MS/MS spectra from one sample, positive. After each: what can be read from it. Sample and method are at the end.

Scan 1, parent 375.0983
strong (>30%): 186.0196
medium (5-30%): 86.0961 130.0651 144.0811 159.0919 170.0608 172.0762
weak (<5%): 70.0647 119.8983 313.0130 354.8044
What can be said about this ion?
Small ions: 159.0919 C10H11N2+, 144.0811 C10H10N+, 130.0651 C9H8N+, 86.0961 C5H12N+. Possible markers: 130.0651 (indole methylene). Ranked ion formulas (unconfirmed): C16H20N2NaO5S+ 0.13. Eluted at 226 s.

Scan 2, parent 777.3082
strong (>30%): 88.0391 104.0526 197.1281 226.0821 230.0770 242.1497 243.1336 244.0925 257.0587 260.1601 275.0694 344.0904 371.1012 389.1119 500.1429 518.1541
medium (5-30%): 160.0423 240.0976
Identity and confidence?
Small ions: 88.0391 C3H6NO2+. Eluted at 226 s.

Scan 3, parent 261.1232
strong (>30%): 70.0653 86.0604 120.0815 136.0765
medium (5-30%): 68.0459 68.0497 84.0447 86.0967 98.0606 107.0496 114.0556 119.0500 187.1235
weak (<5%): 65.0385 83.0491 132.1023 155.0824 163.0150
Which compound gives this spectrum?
Likely cyclo(tyrosyl-prolyl), O=C1NC(Cc2ccc(O)cc2)C(=O)N2CCCC12 or a close isomer (C14H16N2O3, [M+H]+). Class: Carboxylic acids and derivatives. Confidence 0.71. Eluted at 230 s.
Possible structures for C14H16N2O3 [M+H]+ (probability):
- cyclo(Phe-4-Hyp), O=C1C(Cc2ccccc2)N=C(O)C2CC(O)CN12 (28%)
- cyclo(tyrosyl-prolyl), O=C1NC(Cc2ccc(O)cc2)C(=O)N2CCCC12 (25%)
- cyclo(-L-Phe-D-6-Hyp), O=C1C(Cc2ccccc2)N=C(O)C2(O)CCCN12 (12%)
- not listed (35%)
Peak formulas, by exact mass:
- 65.0385 C5H5+
- 68.0497 C4H6N+
- 70.0653 C4H8N+
- 83.0491 C5H7O+
- 84.0447 C4H6NO+
- 86.0604 C4H8NO+
- 86.0967 C5H12N+
- 98.0606 C5H8NO+
- 107.0496 C7H7O+
- 114.0556 C5H8NO2+
- 120.0815 C8H10N+
- 187.1235 C12H15N2+ (C2H2O3 lost)

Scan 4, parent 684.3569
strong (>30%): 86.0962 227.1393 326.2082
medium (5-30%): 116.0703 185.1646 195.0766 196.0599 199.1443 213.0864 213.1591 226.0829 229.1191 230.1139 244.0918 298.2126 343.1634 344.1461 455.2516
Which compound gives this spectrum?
Small ions: 116.0703 C5H10NO2+, 86.0962 C5H12N+. Possible markers: 86.0962 (leucine or isoleucine immonium). Eluted at 245 s.

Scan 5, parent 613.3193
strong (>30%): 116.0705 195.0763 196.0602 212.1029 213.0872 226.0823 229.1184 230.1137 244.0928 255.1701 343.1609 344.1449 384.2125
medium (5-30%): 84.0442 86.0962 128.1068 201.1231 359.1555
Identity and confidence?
Small ions: 128.1068 C7H14NO+, 116.0705 C5H10NO2+, 86.0962 C5H12N+, 84.0442 C4H6NO+. Possible markers: 86.0962 (leucine or isoleucine immonium), 84.0442 (glutamate or glutamine fragment). Eluted at 250 s.

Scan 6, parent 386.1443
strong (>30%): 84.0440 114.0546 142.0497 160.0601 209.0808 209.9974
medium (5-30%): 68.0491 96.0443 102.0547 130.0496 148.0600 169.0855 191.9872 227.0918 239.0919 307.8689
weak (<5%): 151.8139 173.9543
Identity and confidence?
Ranked ion formulas (unconfirmed): C17H24NO9+ 0.84. Under C17H24NO9+: assigned ions: 239.0919 C12H15O5+, 227.0918 C11H15O5+, 209.0808 C11H13O4+, 169.0855 C9H13O3+, 160.0601 C6H10NO4+. Eluted at 252 s.

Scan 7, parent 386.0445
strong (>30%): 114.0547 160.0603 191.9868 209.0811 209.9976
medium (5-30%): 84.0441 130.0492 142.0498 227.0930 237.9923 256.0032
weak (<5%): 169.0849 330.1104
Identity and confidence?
Small ions: 160.0603 C6H10NO4+, 142.0498 C6H8NO3+, 130.0492 C5H8NO3+, 114.0547 C5H8NO2+, 84.0441 C4H6NO+. Possible markers: 84.0441 (glutamate or glutamine fragment). Eluted at 253 s.

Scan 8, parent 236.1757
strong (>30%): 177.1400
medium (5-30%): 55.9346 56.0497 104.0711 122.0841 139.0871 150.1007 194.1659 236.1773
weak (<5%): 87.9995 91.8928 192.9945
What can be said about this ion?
Best ion formula, uncertain: C13H22N3O+. This spectrum alone may not be enough to confirm it. Eluted at 254 s.

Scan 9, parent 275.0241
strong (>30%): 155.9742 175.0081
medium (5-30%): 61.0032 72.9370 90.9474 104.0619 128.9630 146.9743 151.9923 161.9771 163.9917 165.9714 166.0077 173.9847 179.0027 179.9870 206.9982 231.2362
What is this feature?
Probably not a sample metabolite as such: iron adduct ion, FeC12H13NO3+. Confidence 0.80. Eluted at 254 s.

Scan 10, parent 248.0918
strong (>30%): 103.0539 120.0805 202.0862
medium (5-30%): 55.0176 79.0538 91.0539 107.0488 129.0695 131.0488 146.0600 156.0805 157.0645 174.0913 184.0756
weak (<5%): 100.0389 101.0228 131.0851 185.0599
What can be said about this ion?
[M+H-H2O]+ of C13H15NO5; best candidate, uncertain: N-succinyl-phenylalanine, O=C(O)CCC(=O)NC(Cc1ccccc1)C(=O)O. Confidence 0.53. Eluted at 255 s.
Possible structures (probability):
- N-succinyl-phenylalanine, O=C(O)CCC(=O)NC(Cc1ccccc1)C(=O)O as [M+H-H2O]+ (53%)
- 2-(2,5-dioxopyrrolidin-1-yl)-3-phenylpropanoic acid, O=C(O)C(Cc1ccccc1)N1C(=O)CCC1=O as [M+H]+ (10%)
- not listed (37%)
Peak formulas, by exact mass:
- 55.0176 C3H3O+
- 79.0538 C6H7+
- 91.0539 C7H7+
- 100.0389 C4H6NO2+
- 103.0539 C8H7+
- 107.0488 C7H7O+
- 120.0805 C8H10N+
- 129.0695 C10H9+
- 131.0488 C9H7O+
- 131.0851 C10H11+
- 146.0600 C9H8NO+
- 156.0805 C11H10N+ (C2H4O4 lost)
- 157.0645 C11H9O+ (C2H5NO3 lost)
- 174.0913 C11H12NO+ (C2H2O3 lost)
- 184.0756 C12H10NO+ (CH2O2 + H2O lost)
- 202.0862 C12H12NO2+ (CH2O2 lost)

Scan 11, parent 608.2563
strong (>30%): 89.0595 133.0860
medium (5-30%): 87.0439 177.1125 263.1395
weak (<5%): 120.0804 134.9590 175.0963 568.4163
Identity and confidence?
Small ions: 133.0860 C6H13O3+, 89.0595 C4H9O2+, 87.0439 C4H7O2+. Possible markers: 133.0860 (polyethylene glycol unit), 89.0595 (polyethylene glycol unit). Eluted at 256 s.

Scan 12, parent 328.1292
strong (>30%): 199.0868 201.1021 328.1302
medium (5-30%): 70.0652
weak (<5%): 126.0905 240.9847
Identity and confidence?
Best ion formula, uncertain: C17H18N3O4+. Confidence 0.90. Eluted at 257 s.
Peak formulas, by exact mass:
- 70.0652 C4H8N+
- 126.0905 C7H12NO+
- 199.0868 C12H11N2O+
- 201.1021 C12H13N2O+
- 328.1302 C17H18N3O4+ (precursor)

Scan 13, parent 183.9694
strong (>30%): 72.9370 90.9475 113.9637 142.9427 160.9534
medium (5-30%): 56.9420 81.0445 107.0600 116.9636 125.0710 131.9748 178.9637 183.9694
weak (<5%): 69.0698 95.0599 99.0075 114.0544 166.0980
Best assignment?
Likely inorganic or metal-containing ion. Confidence 0.80. Eluted at 259 s.

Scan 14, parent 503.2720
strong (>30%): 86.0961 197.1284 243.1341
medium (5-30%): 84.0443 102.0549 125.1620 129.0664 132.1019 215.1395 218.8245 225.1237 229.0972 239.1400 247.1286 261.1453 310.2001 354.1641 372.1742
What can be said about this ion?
[M+H]+ of C22H38N4O9; a weak lead is CC(C)CC(N)C(=O)NC(CCC(=O)O)C(=O)NC(CCC(=O)O)C(=O)NC(CC(C)C)C(=O)O or something close to it. Class: Polypeptides. Confidence 0.52. Eluted at 260 s.
Possible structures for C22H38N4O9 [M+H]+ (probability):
- CC(C)CC(N)C(=O)NC(CCC(=O)O)C(=O)NC(CCC(=O)O)C(=O)NC(CC(C)C)C(=O)O (17%)
- not listed (83%)
Peak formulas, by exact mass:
- 84.0443 C4H6NO+
- 86.0961 C5H12N+
- 102.0549 C4H8NO2+
- 129.0664 C5H9N2O2+
- 132.1019 C6H14NO2+
- 197.1284 C10H17N2O2+
- 215.1395 C10H19N2O3+
- 225.1237 C11H17N2O3+
- 229.0972 C13H13N2O2+
- 243.1341 C11H19N2O4+
- 247.1286 C10H19N2O5+
- 310.2001 C17H28NO4+
- 354.1641 C16H24N3O6+

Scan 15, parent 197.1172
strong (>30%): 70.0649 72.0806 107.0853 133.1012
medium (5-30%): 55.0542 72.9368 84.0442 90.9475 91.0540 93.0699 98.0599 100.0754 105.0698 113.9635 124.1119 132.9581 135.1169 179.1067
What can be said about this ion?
Mass differences fit H2O to 179.1067, CH2O2 + H2O to 133.1012. Small ions: 135.1169 C10H15+, 133.1012 C10H13+, 124.1119 C8H14N+, 107.0853 C8H11+, 105.0698 C8H9+, 93.0699 C7H9+, 91.0540 C7H7+, 72.0806 C4H10N+, 55.0542 C4H7+. Possible markers: 91.0540 (benzyl or tropylium). Eluted at 262 s.

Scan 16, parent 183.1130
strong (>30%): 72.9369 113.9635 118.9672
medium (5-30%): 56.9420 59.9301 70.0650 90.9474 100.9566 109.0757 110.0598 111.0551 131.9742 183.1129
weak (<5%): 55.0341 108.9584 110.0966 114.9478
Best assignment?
Best ion formula, uncertain: C9H15N2O2+. This ion alone may not settle the call. Some main peaks are unassigned, so the spectrum may be mixed. Eluted at 263 s.

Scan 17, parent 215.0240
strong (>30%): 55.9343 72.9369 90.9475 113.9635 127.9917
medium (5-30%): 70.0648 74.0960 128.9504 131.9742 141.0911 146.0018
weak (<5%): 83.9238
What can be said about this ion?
Likely inorganic or metal-containing ion. Confidence 0.80. Eluted at 265 s.

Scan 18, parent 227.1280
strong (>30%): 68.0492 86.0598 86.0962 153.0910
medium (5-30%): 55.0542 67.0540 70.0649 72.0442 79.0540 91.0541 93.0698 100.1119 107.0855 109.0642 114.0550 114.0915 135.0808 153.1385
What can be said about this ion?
Small ions: 153.1385 C9H17N2+, 153.0910 C9H13O2+, 135.0808 C9H11O+, 109.0642 C7H9O+, 107.0855 C8H11+, 93.0698 C7H9+, 91.0541 C7H7+, 86.0962 C5H12N+, 79.0540 C6H7+, 70.0649 C4H8N+, 68.0492 C4H6N+, 67.0540 C5H7+, 55.0542 C4H7+. Possible markers: 91.0541 (benzyl or tropylium), 86.0962 (leucine or isoleucine immonium). Eluted at 267 s.

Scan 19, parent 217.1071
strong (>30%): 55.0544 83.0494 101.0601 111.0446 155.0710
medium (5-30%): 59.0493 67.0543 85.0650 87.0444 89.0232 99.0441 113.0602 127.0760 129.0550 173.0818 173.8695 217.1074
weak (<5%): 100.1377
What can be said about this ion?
C10H17O5+; most likely C10H16O5 as [M+H]+. No structure assigned. Confidence 0.88. Eluted at 267 s.
Possible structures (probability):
- Lactone G (AA-DEG), O=C1CCCCC(=O)OCCOCCO1 as [M+H]+ (30%)
- bis(2-hydroxyethyl) hexanedioate, O=C(CCCCC(=O)OCCO)OCCO as [M+H-H2O]+ (14%)
- not listed (56%)
Peak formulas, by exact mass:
- 55.0544 C4H7+
- 59.0493 C3H7O+
- 67.0543 C5H7+
- 83.0494 C5H7O+
- 85.0650 C5H9O+
- 87.0444 C4H7O2+
- 89.0232 C3H5O3+
- 99.0441 C5H7O2+
- 101.0601 C5H9O2+
- 111.0446 C6H7O2+
- 113.0602 C6H9O2+
- 127.0760 C7H11O2+ (C3H6O3 lost)
- 129.0550 C6H9O3+ (C4H8O2 lost)
- 155.0710 C8H11O3+ (C2H6O2 lost)
- 217.1074 C10H17O5+ (precursor)

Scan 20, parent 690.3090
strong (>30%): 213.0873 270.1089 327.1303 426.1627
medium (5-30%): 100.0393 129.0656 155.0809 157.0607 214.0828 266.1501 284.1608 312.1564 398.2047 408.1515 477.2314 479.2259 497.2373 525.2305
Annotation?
Small ions: 157.0607 C6H9N2O3+, 155.0809 C7H11N2O2+, 129.0656 C5H9N2O2+, 100.0393 C4H6NO2+. Eluted at 276 s.

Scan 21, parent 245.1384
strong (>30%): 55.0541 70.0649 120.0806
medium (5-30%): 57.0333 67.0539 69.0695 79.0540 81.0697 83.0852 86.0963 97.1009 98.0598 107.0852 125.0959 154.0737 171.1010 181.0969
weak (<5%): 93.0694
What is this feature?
Mass differences fit C3H9NO2 to 154.0737. Small ions: 171.1010 C9H15O3+, 125.0959 C8H13O+, 120.0806 C8H10N+, 107.0852 C8H11+, 98.0598 C5H8NO+, 97.1009 C7H13+, 86.0963 C5H12N+, 83.0852 C6H11+, 81.0697 C6H9+, 79.0540 C6H7+, 70.0649 C4H8N+, 69.0695 C5H9+, 67.0539 C5H7+, 57.0333 C3H5O+, 55.0541 C4H7+. Possible markers: 120.0806 (phenylalanine immonium), 70.0649 (proline immonium). Eluted at 280 s.

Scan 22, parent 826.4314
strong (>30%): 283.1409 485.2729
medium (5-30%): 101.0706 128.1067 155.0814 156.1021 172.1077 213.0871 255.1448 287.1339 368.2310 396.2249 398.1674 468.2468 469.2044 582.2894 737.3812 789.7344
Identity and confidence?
Small ions: 172.1077 C7H14N3O2+, 156.1021 C8H14NO2+, 155.0814 C7H11N2O2+, 128.1067 C7H14NO+, 101.0706 C4H9N2O+. Eluted at 280 s.

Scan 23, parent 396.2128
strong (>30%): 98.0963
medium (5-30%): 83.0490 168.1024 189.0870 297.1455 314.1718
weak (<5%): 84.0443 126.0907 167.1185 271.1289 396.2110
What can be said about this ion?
Small ions: 98.0963 C6H12N+, 83.0490 C5H7O+. Eluted at 286 s.

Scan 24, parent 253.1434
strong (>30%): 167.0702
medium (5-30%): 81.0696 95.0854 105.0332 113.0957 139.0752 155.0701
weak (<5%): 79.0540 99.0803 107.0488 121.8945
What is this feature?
C14H21O4+; most likely C14H20O4 as [M+H]+. No structure assigned. Confidence 0.89. Eluted at 301 s.
Peak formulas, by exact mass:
- 81.0696 C6H9+
- 95.0854 C7H11+
- 99.0803 C6H11O+
- 105.0332 C7H5O+
- 107.0488 C7H7O+
- 113.0957 C7H13O+
- 139.0752 C8H11O2+
- 155.0701 C8H11O3+ (C6H10O lost)
- 167.0702 C9H11O3+ (C5H10O lost)

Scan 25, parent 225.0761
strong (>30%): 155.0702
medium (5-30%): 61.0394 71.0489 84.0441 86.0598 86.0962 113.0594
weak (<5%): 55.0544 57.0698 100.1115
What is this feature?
Small ions: 155.0702 C8H11O3+, 113.0594 C6H9O2+, 86.0598 C4H8NO+, 84.0441 C4H6NO+, 71.0489 C4H7O+. Possible markers: 84.0441 (glutamate or glutamine fragment). Eluted at 317 s.

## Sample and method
Source: Amycolatopsis japonicum
Acquired on: Orbitrap ID-X
Preparation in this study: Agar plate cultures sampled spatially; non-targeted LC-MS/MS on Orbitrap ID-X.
Setting: agar plate
Genotype: EDDS gene deletion mutant
Dataset: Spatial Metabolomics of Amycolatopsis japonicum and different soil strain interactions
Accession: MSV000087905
